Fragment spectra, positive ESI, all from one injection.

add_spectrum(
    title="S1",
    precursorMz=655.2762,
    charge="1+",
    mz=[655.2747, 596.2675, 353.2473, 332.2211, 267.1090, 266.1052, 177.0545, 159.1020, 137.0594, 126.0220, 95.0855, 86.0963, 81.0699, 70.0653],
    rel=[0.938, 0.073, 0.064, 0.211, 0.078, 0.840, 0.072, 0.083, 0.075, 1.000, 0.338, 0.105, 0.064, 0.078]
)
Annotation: Best ion formula, uncertain: C36H39N4O8+. A better scan would help confirm this. Estimated probability 0.74. tR 4.2 min.
Peak formulas, by exact mass: 70.0653 = C4H8N+; 81.0699 = C6H9+; 86.0963 = C5H12N+; 95.0855 = C7H11+; 137.0594 = C8H9O2+; 159.1020 = C8H15O3+; 177.0545 = C10H9O3+; 266.1052 = C16H14N2O2+•; 332.2211 = C20H30NO3+; 353.2473 = C24H33O2+; 655.2747 = precursor

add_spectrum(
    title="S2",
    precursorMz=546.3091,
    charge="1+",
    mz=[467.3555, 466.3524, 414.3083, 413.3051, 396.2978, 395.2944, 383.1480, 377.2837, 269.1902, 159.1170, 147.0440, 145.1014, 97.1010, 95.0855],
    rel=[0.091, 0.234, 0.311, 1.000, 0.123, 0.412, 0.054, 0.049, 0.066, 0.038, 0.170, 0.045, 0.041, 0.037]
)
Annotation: Best ion formula, uncertain: C27H48NO8S+. A better scan would help confirm this. tR 4.4 min.

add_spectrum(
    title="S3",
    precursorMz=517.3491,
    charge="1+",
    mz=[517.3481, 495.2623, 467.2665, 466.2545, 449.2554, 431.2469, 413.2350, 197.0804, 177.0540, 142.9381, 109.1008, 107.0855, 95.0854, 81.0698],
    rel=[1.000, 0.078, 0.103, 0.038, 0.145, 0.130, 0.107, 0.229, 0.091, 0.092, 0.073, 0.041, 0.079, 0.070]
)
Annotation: Best ion formula, uncertain: C31H49O6+. A better scan would help confirm this. tR 4.5 min.

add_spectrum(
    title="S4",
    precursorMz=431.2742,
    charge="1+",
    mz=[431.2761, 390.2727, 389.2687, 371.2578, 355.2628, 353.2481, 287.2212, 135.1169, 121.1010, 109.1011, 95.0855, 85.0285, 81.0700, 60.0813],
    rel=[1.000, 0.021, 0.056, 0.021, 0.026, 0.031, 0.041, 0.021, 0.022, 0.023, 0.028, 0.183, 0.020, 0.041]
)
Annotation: Best ion formula, uncertain: C24H40NaO5+. A better scan would help confirm this. Estimated probability 0.58. tR 4.3 min.
Peak formulas, by exact mass: 81.0700 = C6H9+; 85.0285 = C4H5O2+; 95.0855 = C7H11+; 109.1011 = C8H13+; 121.1010 = C9H13+; 135.1169 = C10H15+; 287.2212 = C16H31O4+; 353.2481 = C24H33O2+ loss of H7NaO3; 389.2687 = C24H37O4+ loss of H3NaO; 431.2761 = precursor

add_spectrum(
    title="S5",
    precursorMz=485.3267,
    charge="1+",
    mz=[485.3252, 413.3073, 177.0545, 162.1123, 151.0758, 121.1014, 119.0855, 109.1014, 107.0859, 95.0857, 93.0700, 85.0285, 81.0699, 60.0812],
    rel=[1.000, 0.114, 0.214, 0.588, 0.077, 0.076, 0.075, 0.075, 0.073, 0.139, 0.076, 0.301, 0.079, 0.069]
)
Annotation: Composition C30H45O5+; not identified further. A better scan would help confirm this. Estimated probability 0.91. tR 4.5 min.
Peak formulas, by exact mass: 81.0699 = C6H9+; 85.0285 = C4H5O2+; 93.0700 = C7H9+; 95.0857 = C7H11+; 107.0859 = C8H11+; 109.1014 = C8H13+; 119.0855 = C9H11+; 121.1014 = C9H13+; 151.0758 = C9H11O2+; 177.0545 = C10H9O3+; 413.3073 = C27H41O3+ loss of C3H4O2; 485.3252 = precursor

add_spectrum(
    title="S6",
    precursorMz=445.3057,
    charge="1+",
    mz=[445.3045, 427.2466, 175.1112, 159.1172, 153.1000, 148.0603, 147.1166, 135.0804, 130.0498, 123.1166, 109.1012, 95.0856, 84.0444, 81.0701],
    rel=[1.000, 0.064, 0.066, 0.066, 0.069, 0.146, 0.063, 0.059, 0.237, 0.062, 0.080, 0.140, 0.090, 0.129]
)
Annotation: Small ions: 159.1172 C12H15+, 147.1166 C11H15+, 130.0498 C5H8NO3+, 123.1166 C9H15+, 109.1012 C8H13+, 95.0856 C7H11+, 84.0444 C4H6NO+, 81.0701 C6H9+. Commonly read as 84.0444 (glutamate or glutamine fragment), though other structures fit. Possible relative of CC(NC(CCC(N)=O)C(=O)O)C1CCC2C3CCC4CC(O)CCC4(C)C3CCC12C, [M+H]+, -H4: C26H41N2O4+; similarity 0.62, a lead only. tR 4.2 min.

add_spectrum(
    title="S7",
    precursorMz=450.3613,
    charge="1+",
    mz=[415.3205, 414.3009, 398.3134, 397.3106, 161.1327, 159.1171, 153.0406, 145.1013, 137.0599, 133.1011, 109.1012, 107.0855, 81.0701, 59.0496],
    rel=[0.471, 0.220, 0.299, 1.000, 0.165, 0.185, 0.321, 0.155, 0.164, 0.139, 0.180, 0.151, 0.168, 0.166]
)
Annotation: Small ions: 161.1327 C12H17+, 159.1171 C12H15+, 145.1013 C11H13+, 133.1011 C10H13+, 109.1012 C8H13+, 107.0855 C8H11+, 81.0701 C6H9+, 59.0496 C3H7O+. tR 4.5 min.

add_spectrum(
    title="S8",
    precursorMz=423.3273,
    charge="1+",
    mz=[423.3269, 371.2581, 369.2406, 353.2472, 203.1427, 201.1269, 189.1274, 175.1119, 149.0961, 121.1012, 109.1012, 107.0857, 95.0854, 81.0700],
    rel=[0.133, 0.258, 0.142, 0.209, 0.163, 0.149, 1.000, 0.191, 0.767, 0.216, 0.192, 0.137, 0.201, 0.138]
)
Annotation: Best ion formula, uncertain: C29H43O2+. Estimated probability 0.84. tR 4.5 min.
Peak formulas, by exact mass: 81.0700 = C6H9+; 95.0854 = C7H11+; 107.0857 = C8H11+; 109.1012 = C8H13+; 121.1012 = C9H13+; 149.0961 = C10H13O+; 175.1119 = C12H15O+; 189.1274 = C13H17O+; 201.1269 = C14H17O+; 203.1427 = C14H19O+; 353.2472 = C24H33O2+ loss of C5H10; 423.3269 = precursor

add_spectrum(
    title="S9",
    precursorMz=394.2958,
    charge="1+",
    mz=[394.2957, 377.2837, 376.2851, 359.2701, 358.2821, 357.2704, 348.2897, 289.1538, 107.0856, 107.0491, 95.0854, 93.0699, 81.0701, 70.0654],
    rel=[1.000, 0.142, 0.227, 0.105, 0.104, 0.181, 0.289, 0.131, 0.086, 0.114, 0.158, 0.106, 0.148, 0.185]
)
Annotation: Best ion formula, uncertain: C23H40NO4+. Estimated probability 0.59. tR 4.3 min.
Peak formulas, by exact mass: 70.0654 = C4H8N+; 81.0701 = C6H9+; 93.0699 = C7H9+; 95.0854 = C7H11+; 107.0491 = C7H7O+; 107.0856 = C8H11+; 348.2897 = C22H38NO2+ loss of CH2O2; 376.2851 = C23H38NO3+ loss of H2O; 394.2957 = precursor

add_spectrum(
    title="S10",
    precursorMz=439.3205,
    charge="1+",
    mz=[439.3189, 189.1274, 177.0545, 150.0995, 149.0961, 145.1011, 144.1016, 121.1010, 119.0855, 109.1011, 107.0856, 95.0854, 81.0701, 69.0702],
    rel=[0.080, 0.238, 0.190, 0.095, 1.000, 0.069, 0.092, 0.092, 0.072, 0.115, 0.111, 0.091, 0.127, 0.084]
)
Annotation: Composition C29H43O3+; not identified further. A better scan would help confirm this. Estimated probability 0.95. tR 4.2 min.
Peak formulas, by exact mass: 69.0702 = C5H9+; 81.0701 = C6H9+; 95.0854 = C7H11+; 107.0856 = C8H11+; 109.1011 = C8H13+; 119.0855 = C9H11+; 121.1010 = C9H13+; 145.1011 = C11H13+; 149.0961 = C10H13O+; 177.0545 = C10H9O3+; 189.1274 = C13H17O+; 439.3189 = precursor

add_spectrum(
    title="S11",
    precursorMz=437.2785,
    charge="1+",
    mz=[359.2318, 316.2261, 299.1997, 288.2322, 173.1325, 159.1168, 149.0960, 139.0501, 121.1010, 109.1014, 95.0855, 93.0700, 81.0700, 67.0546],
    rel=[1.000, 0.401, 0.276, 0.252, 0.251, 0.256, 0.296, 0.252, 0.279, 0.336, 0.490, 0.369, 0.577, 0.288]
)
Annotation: Neutral losses: C6H6 to 359.2318. Small ions: 173.1325 C13H17+, 159.1168 C12H15+, 139.0501 C6H7N2O2+, 121.1010 C9H13+, 109.1014 C8H13+, 95.0855 C7H11+, 93.0700 C7H9+, 81.0700 C6H9+, 67.0546 C5H7+. Formula candidates: C27H37N2O3+ (96% of fragment height). tR 4.5 min.

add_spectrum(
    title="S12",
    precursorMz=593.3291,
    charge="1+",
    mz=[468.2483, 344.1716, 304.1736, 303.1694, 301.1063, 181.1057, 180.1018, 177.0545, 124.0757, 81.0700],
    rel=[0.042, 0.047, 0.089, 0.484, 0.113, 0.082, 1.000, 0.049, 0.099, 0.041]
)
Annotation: Tentatively Urobilinogen, CCC1=C(C)C(Cc2[nH]c(Cc3[nH]c(CC4NC(=O)C(C)=C4CC)c(C)c3CCC(=O)O)c(CCC(=O)O)c2C)NC1=O (C33H44N4O6, [M+H]+). Estimated probability 0.68. tR 4.5 min.
Peak formulas, by exact mass: 81.0700 = C6H9+; 124.0757 = C7H10NO+; 177.0545 = C10H9O3+; 180.1018 = C10H14NO2+; 303.1694 = C17H23N2O3+; 468.2483 = C26H34N3O5+
Ranked candidates for C33H44N4O6 [M+H]+: Urobilinogen, CCC1=C(C)C(Cc2[nH]c(Cc3[nH]c(CC4NC(=O)C(C)=C4CC)c(C)c3CCC(=O)O)c(CCC(=O)O)c2C)NC1=O, p=0.68; CCC1=C(C)C(Cc2[nH]c(Cc3[nH]c(CC4NC(=O)C(CC)=C4C)c(C)c3CCC(=O)O)c(CCC(=O)O)c2C)NC1=O, p=0.06; other, p=0.26

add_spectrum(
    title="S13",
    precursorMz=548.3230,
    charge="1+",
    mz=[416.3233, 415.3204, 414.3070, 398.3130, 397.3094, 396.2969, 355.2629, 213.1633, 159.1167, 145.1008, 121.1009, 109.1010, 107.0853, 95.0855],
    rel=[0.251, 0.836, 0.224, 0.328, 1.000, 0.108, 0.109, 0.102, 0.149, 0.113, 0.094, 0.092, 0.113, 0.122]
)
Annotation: Ion C27H50NO8S+, likely [M+NH4]+ of C27H46O8S; structure open. tR 4.5 min.

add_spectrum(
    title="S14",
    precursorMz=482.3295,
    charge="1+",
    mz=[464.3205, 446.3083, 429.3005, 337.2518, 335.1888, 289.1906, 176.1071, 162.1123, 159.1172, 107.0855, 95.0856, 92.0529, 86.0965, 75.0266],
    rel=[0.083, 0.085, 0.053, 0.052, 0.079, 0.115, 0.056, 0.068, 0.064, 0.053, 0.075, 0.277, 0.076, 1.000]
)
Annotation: Tentatively CSCCNC(=O)CCC(C)C1CCC2C3C(O)C(O)C4CC(O)CCC4(C)C3CCC12C (C27H47NO4S, [M+H]+). Estimated probability 0.65. tR 4.2 min.
Peak formulas, by exact mass: 75.0266 = C3H7S+; 86.0965 = C5H12N+; 92.0529 = C3H10NS+; 95.0856 = C7H11+; 107.0855 = C8H11+; 159.1172 = C12H15+; 162.1123 = C7H16NO3+; 176.1071 = C11H14NO+; 337.2518 = C24H33O+; 429.3005 = C24H45O4S+ loss of C3H3N; 446.3083 = C27H44NO2S+ loss of 2 H2O; 464.3205 = C27H46NO3S+ loss of H2O
Ranked candidates for C27H47NO4S [M+H]+: CSCCNC(=O)CCC(C)C1CCC2C3C(O)C(O)C4CC(O)CCC4(C)C3CCC12C, p=0.65; CSCCNC(=O)CCC(C)C1CCC2C3C(O)CC4CC(O)CCC4(C)C3CC(O)C12C, p=0.06; other, p=0.29

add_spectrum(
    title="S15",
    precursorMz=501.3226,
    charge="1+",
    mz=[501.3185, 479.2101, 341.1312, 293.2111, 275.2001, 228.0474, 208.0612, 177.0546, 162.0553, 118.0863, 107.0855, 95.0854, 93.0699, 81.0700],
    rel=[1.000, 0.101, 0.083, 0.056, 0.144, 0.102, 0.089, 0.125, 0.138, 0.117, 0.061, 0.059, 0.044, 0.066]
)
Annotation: Small ions: 118.0863 C5H12NO2+, 107.0855 C8H11+, 95.0854 C7H11+, 93.0699 C7H9+, 81.0700 C6H9+. tR 4.2 min.

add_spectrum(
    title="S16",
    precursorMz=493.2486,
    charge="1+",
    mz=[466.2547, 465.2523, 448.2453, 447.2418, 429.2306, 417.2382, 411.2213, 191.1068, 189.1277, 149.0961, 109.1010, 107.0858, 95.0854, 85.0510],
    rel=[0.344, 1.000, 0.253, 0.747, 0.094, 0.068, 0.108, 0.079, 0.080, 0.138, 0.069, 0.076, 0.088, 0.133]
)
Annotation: Neutral losses: CO to 465.2523, CH2O2 to 447.2418. Small ions: 109.1010 C8H13+, 107.0858 C8H11+, 95.0854 C7H11+. tR 4.3 min.

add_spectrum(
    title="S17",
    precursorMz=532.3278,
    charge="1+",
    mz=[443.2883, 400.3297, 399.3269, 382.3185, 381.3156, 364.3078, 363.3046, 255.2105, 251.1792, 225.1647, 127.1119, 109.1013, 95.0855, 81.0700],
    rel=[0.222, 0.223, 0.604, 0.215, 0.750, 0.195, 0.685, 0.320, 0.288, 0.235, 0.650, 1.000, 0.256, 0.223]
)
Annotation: Best ion formula, uncertain: C27H50NO7S+. Estimated probability 0.54. tR 4.4 min.
Peak formulas, by exact mass: 81.0700 = C6H9+; 95.0855 = C7H11+; 109.1013 = C8H13+; 127.1119 = C8H15O+; 225.1647 = C17H21+; 251.1792 = C19H23+; 255.2105 = C19H27+; 399.3269 = C24H47O2S+; 443.2883 = C23H41NO7+•

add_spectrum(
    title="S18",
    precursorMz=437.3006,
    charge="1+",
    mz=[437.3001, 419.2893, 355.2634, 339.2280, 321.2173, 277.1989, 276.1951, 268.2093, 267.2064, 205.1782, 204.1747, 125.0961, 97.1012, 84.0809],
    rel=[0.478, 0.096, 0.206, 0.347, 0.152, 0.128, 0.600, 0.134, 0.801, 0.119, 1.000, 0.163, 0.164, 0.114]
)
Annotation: Best ion formula, uncertain: C24H41N2O5+. Estimated probability 0.64. tR 4.3 min.
Peak formulas, by exact mass: 84.0809 = C5H10N+; 97.1012 = C7H13+; 125.0961 = C8H13O+; 204.1747 = C14H22N+; 267.2064 = C15H27N2O2+; 276.1951 = C17H26NO2+; 321.2173 = C18H29N2O3+; 339.2280 = C18H31N2O4+ loss of C6H10O; 419.2893 = C24H39N2O4+ loss of H2O; 437.3001 = precursor

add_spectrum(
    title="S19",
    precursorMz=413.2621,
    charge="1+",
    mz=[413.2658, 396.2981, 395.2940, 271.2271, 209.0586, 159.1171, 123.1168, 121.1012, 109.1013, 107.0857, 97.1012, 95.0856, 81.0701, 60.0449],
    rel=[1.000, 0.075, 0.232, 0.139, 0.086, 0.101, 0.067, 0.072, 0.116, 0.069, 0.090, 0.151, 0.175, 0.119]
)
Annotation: Small ions: 159.1171 C12H15+, 123.1168 C9H15+, 121.1012 C9H13+, 109.1013 C8H13+, 107.0857 C8H11+, 97.1012 C7H13+, 95.0856 C7H11+, 81.0701 C6H9+, 60.0449 C2H6NO+. tR 4.5 min.

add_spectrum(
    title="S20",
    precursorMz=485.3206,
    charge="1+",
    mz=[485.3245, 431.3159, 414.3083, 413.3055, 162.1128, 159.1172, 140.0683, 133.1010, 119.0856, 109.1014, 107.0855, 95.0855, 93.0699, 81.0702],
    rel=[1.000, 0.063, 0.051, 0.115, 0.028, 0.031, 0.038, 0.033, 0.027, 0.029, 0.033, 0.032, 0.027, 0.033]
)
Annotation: Small ions: 162.1128 C7H16NO3+, 159.1172 C12H15+, 133.1010 C10H13+, 119.0856 C9H11+, 109.1014 C8H13+, 107.0855 C8H11+, 95.0855 C7H11+, 93.0699 C7H9+, 81.0702 C6H9+. tR 4.4 min.

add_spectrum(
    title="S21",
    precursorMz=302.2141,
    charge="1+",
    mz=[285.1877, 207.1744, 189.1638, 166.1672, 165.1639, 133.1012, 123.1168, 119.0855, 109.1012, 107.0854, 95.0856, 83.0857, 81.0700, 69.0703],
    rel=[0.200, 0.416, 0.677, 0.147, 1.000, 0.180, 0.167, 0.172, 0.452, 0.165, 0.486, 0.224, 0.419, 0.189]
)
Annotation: Best ion formula, uncertain: C16H32NO2S+. Estimated probability 0.81. tR 4.5 min.
Peak formulas, by exact mass: 69.0703 = C5H9+; 81.0700 = C6H9+; 83.0857 = C6H11+; 95.0856 = C7H11+; 107.0854 = C8H11+; 109.1012 = C8H13+; 119.0855 = C9H11+; 123.1168 = C9H15+; 133.1012 = C10H13+; 165.1639 = C12H21+; 189.1638 = C14H21+; 207.1744 = C14H23O+ loss of C2H9NOS; 285.1877 = C16H29O2S+ loss of NH3

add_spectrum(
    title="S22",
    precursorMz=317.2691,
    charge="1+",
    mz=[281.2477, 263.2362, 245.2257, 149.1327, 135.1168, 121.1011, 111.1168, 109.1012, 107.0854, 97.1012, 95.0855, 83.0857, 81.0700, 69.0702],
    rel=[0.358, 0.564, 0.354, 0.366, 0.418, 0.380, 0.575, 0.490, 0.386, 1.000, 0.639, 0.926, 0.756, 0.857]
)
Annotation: [M+H]+ of C18H36O4; probably 9,10-Dihydroxystearic acid, CCCCCCCCC(O)C(O)CCCCCCCC(=O)O or a near isomer. Estimated probability 0.83. tR 4.4 min.
Peak formulas, by exact mass: 69.0702 = C5H9+; 81.0700 = C6H9+; 83.0857 = C6H11+; 95.0855 = C7H11+; 97.1012 = C7H13+; 107.0854 = C8H11+; 109.1012 = C8H13+; 111.1168 = C8H15+; 121.1011 = C9H13+; 135.1168 = C10H15+; 149.1327 = C11H17+; 245.2257 = C18H29+ loss of H8O4; 263.2362 = C18H31O+ loss of 3 H2O; 281.2477 = C18H33O2+ loss of 2 H2O

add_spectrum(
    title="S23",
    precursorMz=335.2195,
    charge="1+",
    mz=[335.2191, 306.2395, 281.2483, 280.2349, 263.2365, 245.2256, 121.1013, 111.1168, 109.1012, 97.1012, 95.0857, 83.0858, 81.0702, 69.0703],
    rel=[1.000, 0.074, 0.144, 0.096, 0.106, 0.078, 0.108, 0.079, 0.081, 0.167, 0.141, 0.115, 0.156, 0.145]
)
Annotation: Ion C18H32NaO4+, likely [M+Na]+ of C18H32O4; structure open. Estimated probability 0.82. tR 4.5 min.
Peak formulas, by exact mass: 69.0703 = C5H9+; 81.0702 = C6H9+; 83.0858 = C6H11+; 95.0857 = C7H11+; 97.1012 = C7H13+; 109.1012 = C8H13+; 111.1168 = C8H15+; 121.1013 = C9H13+; 335.2191 = precursor

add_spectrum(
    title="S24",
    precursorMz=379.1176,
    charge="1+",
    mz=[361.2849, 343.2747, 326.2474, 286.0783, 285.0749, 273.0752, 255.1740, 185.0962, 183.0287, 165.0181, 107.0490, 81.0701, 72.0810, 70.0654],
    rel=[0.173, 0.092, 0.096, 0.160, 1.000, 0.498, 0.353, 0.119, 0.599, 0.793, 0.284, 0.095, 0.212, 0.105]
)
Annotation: Small ions: 81.0701 C6H9+, 72.0810 C4H10N+, 70.0654 C4H8N+. tR 4.5 min.

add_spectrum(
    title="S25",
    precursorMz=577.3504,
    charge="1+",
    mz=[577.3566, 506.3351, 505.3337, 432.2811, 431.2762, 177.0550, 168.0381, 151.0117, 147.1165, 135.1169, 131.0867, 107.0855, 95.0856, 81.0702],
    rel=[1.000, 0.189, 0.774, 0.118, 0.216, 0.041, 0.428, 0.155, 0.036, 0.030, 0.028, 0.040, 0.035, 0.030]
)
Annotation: Best ion formula, uncertain: C27H54NaO11+. A better scan would help confirm this. Estimated probability 0.69. tR 4.3 min.
Peak formulas, by exact mass: 95.0856 = C7H11+; 107.0855 = C8H11+; 147.1165 = C11H15+; 177.0550 = C10H9O3+; 577.3566 = precursor
Ranked candidates for C27H54O11 [M+Na]+: CCCCCCCCOCCOCCOCCOCCOCCOCCOCCOCCOCCC(=O)O, p=0.32; other, p=0.68

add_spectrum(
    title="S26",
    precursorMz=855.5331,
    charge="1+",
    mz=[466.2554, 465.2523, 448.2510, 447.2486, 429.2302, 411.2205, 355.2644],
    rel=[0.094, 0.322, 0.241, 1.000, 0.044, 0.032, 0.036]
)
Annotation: Best ion formula, uncertain: C48H80KO10+. Another ion of the same compound would help confirm this. Estimated probability 0.53. tR 4.3 min.
Peak formulas, by exact mass: 447.2486 = C24H40KO5+; 465.2523 = C31H38KO+

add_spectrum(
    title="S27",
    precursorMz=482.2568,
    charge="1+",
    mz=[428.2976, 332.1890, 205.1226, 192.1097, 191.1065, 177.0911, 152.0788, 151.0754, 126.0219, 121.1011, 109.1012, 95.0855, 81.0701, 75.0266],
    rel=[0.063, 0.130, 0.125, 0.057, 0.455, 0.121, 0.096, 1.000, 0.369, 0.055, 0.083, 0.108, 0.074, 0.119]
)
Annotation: Ion C25H40NO6S+, likely [M+H]+ of C25H39NO6S; structure open. Estimated probability 0.79. tR 4.5 min.
Peak formulas, by exact mass: 75.0266 = C3H7S+; 81.0701 = C6H9+; 95.0855 = C7H11+; 109.1012 = C8H13+; 121.1011 = C9H13+; 126.0219 = C2H8NO3S+; 151.0754 = C9H11O2+; 177.0911 = C11H13O2+; 191.1065 = C12H15O2+; 205.1226 = C13H17O2+; 332.1890 = C16H30NO4S+
Ranked candidates for C25H39NO6S [M+H]+: CC(=CCCC1(C)CCc2cc(O)c(C)c(C)c2O1)CCCC(C)C(=O)NCCS(=O)(=O)O (in silico), p=0.15; other, p=0.85

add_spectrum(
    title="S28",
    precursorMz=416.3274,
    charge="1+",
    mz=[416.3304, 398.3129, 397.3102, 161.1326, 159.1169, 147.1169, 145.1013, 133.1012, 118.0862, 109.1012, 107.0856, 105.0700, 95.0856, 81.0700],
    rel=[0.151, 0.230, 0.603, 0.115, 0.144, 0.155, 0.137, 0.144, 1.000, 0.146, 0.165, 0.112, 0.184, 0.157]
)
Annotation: Formula candidates: C25H42N3O2+ (90% of fragment height). Top candidate: [M+H]+ of C25H41N3O2. Assuming C25H42N3O2+: assigned ions: 161.1326 C12H17+, 159.1169 C12H15+, 147.1169 C11H15+, 145.1013 C11H13+, 133.1012 C10H13+, 118.0862 C5H12NO2+, 109.1012 C8H13+, 107.0856 C8H11+, 105.0700 C8H9+, 95.0856 C7H11+, 81.0700 C6H9+. tR 4.5 min.

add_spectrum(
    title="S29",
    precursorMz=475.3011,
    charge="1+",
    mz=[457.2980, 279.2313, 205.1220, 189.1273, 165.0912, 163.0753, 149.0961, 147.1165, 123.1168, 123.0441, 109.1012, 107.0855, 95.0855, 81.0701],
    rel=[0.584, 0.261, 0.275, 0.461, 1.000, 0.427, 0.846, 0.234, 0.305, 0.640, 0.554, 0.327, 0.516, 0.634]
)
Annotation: Small ions: 147.1165 C11H15+, 123.1168 C9H15+, 109.1012 C8H13+, 107.0855 C8H11+, 95.0855 C7H11+, 81.0701 C6H9+. tR 4.5 min.

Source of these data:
Organism or sample type: Mus musculus
Acquired on: Q Exactive
Method: C18 UHPLC, Q Exactive, positive mode
Strain: C57BL/6N
Material: feces
Project: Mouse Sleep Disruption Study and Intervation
Keywords: Sleep Disruption
